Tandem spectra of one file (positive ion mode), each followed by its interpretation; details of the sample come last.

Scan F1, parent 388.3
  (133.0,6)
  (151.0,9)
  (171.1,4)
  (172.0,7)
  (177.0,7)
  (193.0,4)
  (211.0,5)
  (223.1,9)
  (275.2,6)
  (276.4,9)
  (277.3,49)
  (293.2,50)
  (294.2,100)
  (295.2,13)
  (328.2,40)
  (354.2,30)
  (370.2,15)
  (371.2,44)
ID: Best ion formula, uncertain: C20H38NO6+. This spectrum alone may not be enough to confirm it. Observed at 54.1 min. Energy setting: 35.

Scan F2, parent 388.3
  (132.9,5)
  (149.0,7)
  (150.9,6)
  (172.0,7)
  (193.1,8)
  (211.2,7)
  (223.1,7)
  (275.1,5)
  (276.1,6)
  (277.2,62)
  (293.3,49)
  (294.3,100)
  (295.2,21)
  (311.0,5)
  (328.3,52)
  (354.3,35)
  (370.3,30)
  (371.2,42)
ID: Best ion formula, uncertain: C20H38NO6+. This spectrum alone may not be enough to confirm it. Observed at 54.1 min. Energy setting: 35.

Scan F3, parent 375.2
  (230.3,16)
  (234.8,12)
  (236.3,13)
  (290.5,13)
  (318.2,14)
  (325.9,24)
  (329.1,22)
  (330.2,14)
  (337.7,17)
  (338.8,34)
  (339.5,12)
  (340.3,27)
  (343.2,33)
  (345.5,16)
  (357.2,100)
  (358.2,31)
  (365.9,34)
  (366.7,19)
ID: Best ion formula, uncertain: C18H31O8+. This spectrum alone may not be enough to confirm it. Observed at 55.4 min. Energy setting: 35.

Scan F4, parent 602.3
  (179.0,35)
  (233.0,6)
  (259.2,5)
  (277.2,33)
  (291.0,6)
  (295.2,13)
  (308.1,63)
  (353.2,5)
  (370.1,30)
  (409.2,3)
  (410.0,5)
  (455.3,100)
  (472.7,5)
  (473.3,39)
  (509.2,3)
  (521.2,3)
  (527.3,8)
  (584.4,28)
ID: Best ion formula, uncertain: C28H48N3O9S+. This spectrum alone may not be enough to confirm it. Estimated probability 0.64. Observed at 55.7 min. Energy setting: 35.

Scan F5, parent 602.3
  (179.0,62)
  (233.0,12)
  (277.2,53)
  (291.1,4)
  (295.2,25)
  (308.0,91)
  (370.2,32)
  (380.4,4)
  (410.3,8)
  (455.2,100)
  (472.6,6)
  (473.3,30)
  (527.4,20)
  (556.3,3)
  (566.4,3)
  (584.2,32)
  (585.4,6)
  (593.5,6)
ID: Best ion formula, uncertain: C28H48N3O9S+. This spectrum alone may not be enough to confirm it. Estimated probability 0.56. Observed at 55.7 min. Energy setting: 35.

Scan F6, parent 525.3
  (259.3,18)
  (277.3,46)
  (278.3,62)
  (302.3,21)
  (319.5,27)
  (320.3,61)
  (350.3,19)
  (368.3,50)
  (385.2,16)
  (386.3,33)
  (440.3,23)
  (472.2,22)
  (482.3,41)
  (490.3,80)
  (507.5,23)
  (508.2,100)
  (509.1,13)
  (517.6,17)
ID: Best ion formula, uncertain: C27H41O10+. This spectrum alone may not be enough to confirm it. Observed at 56.9 min. Energy setting: 35.

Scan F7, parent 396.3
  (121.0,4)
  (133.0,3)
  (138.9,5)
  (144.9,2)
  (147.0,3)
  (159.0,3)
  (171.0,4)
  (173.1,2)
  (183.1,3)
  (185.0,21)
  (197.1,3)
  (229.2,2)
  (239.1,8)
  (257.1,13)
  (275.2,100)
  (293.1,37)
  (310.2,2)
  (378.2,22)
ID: Best ion formula, uncertain: C22H38NO5+. This spectrum alone may not be enough to confirm it. Estimated probability 0.56. Observed at 58.0 min. Energy setting: 35.

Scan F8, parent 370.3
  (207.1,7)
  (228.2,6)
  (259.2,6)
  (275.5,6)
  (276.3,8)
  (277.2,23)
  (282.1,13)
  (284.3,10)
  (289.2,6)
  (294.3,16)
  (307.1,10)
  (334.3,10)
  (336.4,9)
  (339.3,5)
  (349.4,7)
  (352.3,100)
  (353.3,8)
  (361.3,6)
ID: Best ion formula, uncertain: C20H36NO5+. This spectrum alone may not be enough to confirm it. Observed at 58.3 min. Energy setting: 35.

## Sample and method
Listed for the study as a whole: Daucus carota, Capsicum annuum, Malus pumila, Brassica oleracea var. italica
Instrument: LTQ-FT (Thermo Fisher Scientific)
Sample metadata: isolate: KDRI2022_SE62_KP006; organism: Solanum melongena; tissue: fruit
Project: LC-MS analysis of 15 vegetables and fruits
